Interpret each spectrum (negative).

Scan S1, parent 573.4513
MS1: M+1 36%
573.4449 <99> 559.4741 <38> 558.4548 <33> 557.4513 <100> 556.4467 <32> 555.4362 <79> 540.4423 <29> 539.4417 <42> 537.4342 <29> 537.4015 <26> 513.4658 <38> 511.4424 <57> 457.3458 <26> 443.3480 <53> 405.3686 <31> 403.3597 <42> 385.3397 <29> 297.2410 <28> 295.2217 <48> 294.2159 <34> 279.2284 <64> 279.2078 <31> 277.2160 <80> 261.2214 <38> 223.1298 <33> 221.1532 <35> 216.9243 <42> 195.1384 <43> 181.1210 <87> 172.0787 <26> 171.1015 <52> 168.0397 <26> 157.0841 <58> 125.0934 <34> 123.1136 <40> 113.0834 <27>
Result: Tentative composition C36H61O5-. A better scan would help confirm this. Observed at 621 s. Collision energy 43.

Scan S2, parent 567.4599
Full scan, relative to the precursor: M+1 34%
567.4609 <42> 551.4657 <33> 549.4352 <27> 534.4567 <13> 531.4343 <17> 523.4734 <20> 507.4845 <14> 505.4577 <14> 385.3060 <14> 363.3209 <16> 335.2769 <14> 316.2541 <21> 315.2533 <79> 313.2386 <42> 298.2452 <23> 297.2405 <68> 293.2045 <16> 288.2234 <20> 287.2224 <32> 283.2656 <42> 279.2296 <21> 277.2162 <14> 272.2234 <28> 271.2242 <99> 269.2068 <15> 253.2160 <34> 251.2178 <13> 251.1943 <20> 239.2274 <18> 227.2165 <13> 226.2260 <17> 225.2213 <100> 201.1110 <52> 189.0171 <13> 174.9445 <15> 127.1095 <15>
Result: Tentative composition C34H63O6-. Observed at 621 s. Collision energy 43.

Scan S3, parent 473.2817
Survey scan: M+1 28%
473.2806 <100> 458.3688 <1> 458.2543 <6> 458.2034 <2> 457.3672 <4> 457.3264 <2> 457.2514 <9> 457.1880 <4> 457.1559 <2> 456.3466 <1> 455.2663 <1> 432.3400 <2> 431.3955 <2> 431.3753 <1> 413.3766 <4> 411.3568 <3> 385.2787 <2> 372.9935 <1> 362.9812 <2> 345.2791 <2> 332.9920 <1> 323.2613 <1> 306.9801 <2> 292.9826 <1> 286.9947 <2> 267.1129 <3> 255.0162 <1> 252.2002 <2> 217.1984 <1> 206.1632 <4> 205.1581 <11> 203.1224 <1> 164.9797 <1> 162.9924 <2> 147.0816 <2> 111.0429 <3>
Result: Tentative composition C28H42O4P-. A better scan would help confirm this. Observed at 621 s. Collision energy 35.4.

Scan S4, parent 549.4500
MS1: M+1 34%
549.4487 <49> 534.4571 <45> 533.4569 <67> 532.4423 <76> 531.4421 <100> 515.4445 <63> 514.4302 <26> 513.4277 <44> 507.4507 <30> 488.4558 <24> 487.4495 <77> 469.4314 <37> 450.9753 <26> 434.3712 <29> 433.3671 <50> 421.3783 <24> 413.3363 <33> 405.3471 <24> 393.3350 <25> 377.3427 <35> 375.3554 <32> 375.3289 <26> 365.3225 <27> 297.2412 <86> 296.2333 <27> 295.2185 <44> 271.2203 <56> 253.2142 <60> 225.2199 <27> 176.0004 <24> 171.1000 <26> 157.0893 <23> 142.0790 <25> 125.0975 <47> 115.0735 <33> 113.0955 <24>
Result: Tentative composition C33H62N2O2P-. A better scan would help confirm this. Observed at 622 s. Collision energy 41.

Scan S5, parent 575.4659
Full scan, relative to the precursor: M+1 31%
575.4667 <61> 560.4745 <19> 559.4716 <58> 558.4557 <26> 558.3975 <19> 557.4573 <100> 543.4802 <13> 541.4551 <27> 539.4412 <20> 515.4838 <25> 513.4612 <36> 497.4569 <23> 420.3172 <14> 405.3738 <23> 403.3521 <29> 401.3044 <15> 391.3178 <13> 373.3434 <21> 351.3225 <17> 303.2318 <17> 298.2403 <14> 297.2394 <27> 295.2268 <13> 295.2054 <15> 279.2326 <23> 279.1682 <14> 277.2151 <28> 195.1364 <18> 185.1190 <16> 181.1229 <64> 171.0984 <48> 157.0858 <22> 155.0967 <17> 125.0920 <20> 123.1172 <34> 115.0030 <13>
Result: Tentative composition C36H63O5-. Observed at 625 s. Collision energy 44.

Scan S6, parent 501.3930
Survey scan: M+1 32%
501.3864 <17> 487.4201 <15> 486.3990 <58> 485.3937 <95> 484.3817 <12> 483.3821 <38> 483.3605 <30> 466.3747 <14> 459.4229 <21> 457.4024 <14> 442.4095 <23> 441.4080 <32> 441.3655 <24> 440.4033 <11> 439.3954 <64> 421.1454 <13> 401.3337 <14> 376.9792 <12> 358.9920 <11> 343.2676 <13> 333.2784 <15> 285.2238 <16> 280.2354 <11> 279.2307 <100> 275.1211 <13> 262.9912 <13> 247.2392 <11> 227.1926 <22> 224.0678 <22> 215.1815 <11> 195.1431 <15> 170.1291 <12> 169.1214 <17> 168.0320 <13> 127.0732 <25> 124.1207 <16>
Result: Tentative composition C32H53O4-. Much of the strong signal is not assigned to this ion. Observed at 626 s. Collision energy 38.

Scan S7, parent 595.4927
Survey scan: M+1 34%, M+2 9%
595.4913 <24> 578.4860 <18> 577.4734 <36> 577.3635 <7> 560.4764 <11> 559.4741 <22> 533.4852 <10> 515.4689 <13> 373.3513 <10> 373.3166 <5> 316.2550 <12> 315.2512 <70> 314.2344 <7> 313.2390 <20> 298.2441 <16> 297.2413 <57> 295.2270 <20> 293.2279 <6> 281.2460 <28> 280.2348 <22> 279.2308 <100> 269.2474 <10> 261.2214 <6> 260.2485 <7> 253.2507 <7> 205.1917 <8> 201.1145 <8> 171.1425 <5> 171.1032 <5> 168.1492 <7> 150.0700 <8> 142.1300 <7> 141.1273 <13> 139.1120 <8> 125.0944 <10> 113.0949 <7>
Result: Ion formula C36H67O6-; adduct and structure open. Class: Fatty Acyls. A better scan would help confirm this. Estimated probability 0.96. Observed at 629 s. Collision energy 45.
Peak formulas, by exact mass: 139.1120: C9H15O- | 141.1273: C9H17O- | 253.2507: C17H33O- | 261.2214: C18H29O- | 269.2474: C17H33O2- | 279.2308: C18H31O2- | 281.2460: C18H33O2- | 295.2270: C18H31O3- | 297.2413: C18H33O3- | 315.2512: C18H35O4- | 578.4860: C36H66O5-• | 595.4913: C36H67O6- (precursor)

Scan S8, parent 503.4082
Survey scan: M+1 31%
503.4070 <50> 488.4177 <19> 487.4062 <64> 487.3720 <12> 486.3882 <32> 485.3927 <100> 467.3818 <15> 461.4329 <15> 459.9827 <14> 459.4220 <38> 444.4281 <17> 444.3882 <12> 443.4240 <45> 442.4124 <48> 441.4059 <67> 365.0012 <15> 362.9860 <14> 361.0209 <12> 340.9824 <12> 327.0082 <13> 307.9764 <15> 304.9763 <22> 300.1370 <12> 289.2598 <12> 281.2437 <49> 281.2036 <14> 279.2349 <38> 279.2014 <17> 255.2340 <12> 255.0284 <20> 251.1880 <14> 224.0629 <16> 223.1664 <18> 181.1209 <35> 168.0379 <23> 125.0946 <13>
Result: Tentative composition C32H55O4-. A better scan would help confirm this. Much of the strong signal is not assigned to this ion. Observed at 630 s. Collision energy 38.

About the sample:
Source: Homo sapiens
Instrument: Agilent 6550 QTOF
Method: RPLC negative mode
Material: follicular fluid
Sample metadata: fertility status: Control; sample source: Follicular fluid
Data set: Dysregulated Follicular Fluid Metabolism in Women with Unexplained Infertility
